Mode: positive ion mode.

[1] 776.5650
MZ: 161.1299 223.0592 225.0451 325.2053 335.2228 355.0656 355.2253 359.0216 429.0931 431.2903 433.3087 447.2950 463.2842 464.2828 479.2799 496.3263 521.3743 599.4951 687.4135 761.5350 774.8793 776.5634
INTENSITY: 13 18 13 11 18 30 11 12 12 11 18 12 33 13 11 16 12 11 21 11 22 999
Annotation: Tentative composition C43H79NNaO9+. This scan alone may not settle the call. RT = 9.1 min

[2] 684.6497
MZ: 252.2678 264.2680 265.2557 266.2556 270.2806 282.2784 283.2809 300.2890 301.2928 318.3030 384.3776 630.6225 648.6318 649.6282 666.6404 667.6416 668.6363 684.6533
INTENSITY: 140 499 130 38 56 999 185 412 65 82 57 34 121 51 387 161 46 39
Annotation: Precursor loses H2O to 666.6404, 2 H2O to 648.6318. Peaks explained: 300.2890 C18H38NO2+, 282.2784 C18H36NO+, 264.2680 C18H34N+. Tentatively the lipid Cer 42:0;O4 (C42H85NO5, [M+H]+). Confidence 0.53. RT = 9.2 min

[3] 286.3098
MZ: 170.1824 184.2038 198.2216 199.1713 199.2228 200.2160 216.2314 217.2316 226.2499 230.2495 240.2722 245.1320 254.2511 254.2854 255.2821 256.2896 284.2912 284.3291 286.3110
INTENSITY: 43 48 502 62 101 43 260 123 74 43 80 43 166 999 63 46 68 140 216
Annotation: Precursor loses CH4O to 254.2854. Tentative composition C18H40NO+. This scan alone may not settle the call. Confidence 0.84. RT = 9.1 min

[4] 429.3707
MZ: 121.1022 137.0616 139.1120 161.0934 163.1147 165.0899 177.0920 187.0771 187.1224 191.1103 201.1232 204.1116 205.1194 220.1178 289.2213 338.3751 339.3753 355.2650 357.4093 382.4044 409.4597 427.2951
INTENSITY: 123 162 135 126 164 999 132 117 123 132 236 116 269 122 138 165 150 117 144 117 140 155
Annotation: The ion is C29H49O2+. This scan alone may not settle the call. RT = 9.1 min

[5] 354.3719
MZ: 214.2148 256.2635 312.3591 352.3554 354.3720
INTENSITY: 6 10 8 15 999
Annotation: Tentative composition C23H48NO+. This scan alone may not settle the call. RT = 9.3 min

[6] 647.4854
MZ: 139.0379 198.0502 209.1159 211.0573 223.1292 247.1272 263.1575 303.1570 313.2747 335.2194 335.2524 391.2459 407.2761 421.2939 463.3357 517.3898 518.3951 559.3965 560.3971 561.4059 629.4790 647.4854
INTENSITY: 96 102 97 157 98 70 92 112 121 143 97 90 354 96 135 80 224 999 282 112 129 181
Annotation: Precursor loses H2O to 629.4790. Assigned ions: 629.4790 C37H66NaO6+, 559.3965 C32H56NaO6+, 407.2761 C22H40NaO5+, 335.2194 C18H32NaO4+, 313.2747 C19H37O3+, 211.0573 C8H12NaO5+. Tentative composition C37H68NaO7+. RT = 9.1 min

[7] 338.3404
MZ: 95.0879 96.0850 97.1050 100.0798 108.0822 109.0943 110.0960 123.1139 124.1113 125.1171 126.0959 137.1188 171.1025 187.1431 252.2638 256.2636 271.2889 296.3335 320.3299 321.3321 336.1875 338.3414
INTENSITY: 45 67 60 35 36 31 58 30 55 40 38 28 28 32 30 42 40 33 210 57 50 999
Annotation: Precursor loses H2O to 320.3299. Fragments: 296.3335 C20H42N+, 256.2636 C16H34NO+, 110.0960 C7H12N+. Tentative composition C22H44NO+. RT = 9.1 min

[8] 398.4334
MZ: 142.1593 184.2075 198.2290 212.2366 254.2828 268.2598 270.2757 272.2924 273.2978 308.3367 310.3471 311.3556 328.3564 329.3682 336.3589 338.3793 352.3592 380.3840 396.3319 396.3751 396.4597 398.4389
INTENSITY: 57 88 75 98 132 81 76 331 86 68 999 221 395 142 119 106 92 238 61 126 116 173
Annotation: Tentative composition C26H56NO+. This scan alone may not settle the call. Confidence 0.81. RT = 9.2 min

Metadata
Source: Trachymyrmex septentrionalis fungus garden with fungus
Mass spectrometer: maXis
Extract: dichloromethane-methanol 2:1
Method: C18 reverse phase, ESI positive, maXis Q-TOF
Strain: JKS1884
Material: fungus garden
Project: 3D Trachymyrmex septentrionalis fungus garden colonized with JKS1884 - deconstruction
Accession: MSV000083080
